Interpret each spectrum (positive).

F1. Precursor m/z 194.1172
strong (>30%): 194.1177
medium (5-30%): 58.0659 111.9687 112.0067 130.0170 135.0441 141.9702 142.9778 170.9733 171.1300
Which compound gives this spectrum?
Ion formula probably C11H16NO2+. This scan alone may not settle the call. tR 6.0 min.

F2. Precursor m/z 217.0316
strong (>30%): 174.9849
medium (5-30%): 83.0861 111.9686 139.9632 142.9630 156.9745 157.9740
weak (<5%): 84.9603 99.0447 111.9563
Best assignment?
Likely inorganic or metal-containing ion. (p = 0.80). tR 5.5 min.

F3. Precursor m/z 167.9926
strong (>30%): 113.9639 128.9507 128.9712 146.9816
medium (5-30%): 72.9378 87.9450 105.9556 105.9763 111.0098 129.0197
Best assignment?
Likely inorganic or metal-containing ion. (p = 0.80). tR 6.5 min.

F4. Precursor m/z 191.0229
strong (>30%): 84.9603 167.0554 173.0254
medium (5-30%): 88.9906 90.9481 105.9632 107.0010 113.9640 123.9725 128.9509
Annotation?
Probably not a sample metabolite as such: calcium adduct ion, CaC6H10NO2Na+. (p = 0.73). tR 5.5 min.

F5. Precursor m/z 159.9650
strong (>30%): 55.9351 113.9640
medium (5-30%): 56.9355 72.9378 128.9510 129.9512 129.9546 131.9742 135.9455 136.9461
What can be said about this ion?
Likely inorganic or metal-containing ion. (p = 0.80). tR 6.3 min.

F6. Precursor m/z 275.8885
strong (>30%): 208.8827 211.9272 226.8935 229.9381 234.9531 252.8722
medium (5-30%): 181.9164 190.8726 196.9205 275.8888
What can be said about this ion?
Likely inorganic or metal-containing ion. (p = 0.80). tR 6.9 min.

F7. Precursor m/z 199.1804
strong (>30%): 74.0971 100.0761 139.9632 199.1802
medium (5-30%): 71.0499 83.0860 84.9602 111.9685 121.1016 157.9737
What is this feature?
Ion formula probably C11H23N2O+. (p = 0.63). tR 5.4 min.
Peaks: 71.0499 = C4H7O+; 74.0971 = C4H12N+; 83.0860 = C6H11+; 100.0761 = C5H10NO+ loss of C6H13N; 121.1016 = C9H13+ loss of C2H10N2O; 199.1802 = C11H23N2O+ (precursor)
Possible structures for C11H22N2O [M+H]+ (probability): 3-cyclohexyl-1,1-diethylurea, CCN(CC)C(=O)NC1CCCCC1: 20%; none of these: 80%

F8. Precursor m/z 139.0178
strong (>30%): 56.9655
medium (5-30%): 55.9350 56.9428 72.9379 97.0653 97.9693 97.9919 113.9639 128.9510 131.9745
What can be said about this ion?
Likely inorganic or metal-containing ion. (p = 0.80). tR 6.0 min.

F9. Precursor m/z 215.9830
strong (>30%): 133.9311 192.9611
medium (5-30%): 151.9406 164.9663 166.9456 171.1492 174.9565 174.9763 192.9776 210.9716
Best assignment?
Likely inorganic or metal-containing ion. (p = 0.80). tR 7.0 min.

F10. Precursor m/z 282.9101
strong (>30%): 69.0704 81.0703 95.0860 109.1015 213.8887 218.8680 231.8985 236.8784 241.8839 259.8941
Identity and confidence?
Likely inorganic or metal-containing ion. (p = 0.80). tR 7.1 min.

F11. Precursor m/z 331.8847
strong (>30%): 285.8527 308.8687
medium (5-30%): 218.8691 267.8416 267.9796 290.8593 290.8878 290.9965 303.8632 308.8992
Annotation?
Likely inorganic or metal-containing ion. (p = 0.80). tR 7.4 min.

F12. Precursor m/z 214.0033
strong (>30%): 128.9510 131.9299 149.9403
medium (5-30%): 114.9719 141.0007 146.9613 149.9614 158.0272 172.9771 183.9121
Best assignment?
Likely inorganic or metal-containing ion. (p = 0.80). tR 7.8 min.

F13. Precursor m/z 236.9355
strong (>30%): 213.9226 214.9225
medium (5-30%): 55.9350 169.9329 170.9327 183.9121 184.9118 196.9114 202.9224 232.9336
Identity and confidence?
Likely inorganic or metal-containing ion. (p = 0.65). tR 7.9 min.

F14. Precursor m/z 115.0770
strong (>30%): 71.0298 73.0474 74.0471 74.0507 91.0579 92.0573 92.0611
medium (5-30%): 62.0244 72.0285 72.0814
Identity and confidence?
Ion formula probably C6H11O2+. Much of the strong signal is not assigned to this ion. tR 7.7 min.

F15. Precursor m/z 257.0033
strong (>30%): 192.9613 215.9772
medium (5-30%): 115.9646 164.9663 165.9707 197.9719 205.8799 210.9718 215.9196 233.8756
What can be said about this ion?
Likely inorganic or metal-containing ion. (p = 0.80). tR 6.2 min.

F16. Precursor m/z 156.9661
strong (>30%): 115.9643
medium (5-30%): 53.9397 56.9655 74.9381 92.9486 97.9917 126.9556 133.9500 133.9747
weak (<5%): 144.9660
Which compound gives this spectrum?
Likely inorganic or metal-containing ion. (p = 0.80). tR 6.8 min.

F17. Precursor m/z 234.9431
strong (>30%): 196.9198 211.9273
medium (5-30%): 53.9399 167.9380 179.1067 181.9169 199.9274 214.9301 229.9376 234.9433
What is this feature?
Likely inorganic or metal-containing ion. (p = 0.80). tR 7.8 min.

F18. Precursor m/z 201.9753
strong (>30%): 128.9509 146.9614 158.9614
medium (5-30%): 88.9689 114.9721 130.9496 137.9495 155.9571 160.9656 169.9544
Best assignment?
Likely inorganic or metal-containing ion. (p = 0.80). tR 7.9 min.

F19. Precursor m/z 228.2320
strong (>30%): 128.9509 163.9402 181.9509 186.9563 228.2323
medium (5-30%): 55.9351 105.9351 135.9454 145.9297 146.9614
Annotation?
Ion formula probably C14H30NO+. Much of the strong signal is not assigned to this ion. tR 6.1 min.

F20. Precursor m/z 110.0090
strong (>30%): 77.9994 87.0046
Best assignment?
Probably not a sample metabolite as such: magnesium adduct ion, MgC3H4NO2+. (p = 0.76). tR 7.8 min.

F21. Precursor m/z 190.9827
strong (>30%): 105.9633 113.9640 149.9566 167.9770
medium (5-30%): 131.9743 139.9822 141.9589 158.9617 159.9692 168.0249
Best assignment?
Likely inorganic or metal-containing ion. (p = 0.80). tR 7.6 min.

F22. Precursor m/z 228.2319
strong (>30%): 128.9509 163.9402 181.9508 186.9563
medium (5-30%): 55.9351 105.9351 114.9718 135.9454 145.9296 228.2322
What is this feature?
Ion formula probably C14H30NO+. Much of the strong signal is not assigned to this ion. tR 7.1 min.

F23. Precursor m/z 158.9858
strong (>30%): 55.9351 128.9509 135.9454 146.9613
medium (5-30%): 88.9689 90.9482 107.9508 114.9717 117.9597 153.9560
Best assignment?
Likely inorganic or metal-containing ion. (p = 0.80). tR 6.0 min.

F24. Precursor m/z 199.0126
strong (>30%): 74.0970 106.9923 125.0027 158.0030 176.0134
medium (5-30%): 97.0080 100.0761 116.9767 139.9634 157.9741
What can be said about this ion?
Probably not a sample metabolite as such: calcium adduct ion, CaC4H10NO4Na+. (p = 0.59). tR 6.0 min.

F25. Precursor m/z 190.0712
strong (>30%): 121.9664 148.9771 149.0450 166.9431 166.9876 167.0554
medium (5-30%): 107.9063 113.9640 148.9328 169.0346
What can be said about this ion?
Probably not a sample metabolite as such: magnesium adduct ion, MgC9H12NO2+. (p = 0.96). tR 7.3 min.

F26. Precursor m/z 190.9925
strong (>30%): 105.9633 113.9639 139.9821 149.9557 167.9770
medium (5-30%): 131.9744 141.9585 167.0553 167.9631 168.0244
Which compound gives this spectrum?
Likely inorganic or metal-containing ion. (p = 0.80). tR 6.8 min.

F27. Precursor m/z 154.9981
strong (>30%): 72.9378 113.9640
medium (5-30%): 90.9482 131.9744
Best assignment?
Likely inorganic or metal-containing ion. (p = 0.80). tR 7.8 min.

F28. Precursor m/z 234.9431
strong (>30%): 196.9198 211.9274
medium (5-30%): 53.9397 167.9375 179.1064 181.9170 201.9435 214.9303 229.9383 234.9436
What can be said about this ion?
Likely inorganic or metal-containing ion. (p = 0.80). tR 7.3 min.

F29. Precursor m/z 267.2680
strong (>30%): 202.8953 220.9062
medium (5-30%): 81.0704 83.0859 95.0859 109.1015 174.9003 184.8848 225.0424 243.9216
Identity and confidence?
Ion formula probably C18H35O+. May be an in-source fragment. Much of the strong signal is not assigned to this ion. tR 7.6 min.

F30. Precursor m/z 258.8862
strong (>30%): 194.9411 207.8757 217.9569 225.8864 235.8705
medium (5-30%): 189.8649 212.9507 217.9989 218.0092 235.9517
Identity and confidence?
Probably not a sample metabolite as such: iron adduct ion, Fe2C4H5NO5+. (p = 0.76). tR 6.5 min.

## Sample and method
MS platform: Q Exactive
Run type: blank
Method: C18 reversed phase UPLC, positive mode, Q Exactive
Title: Massive Cotton pos gutcontent faeces
Accession: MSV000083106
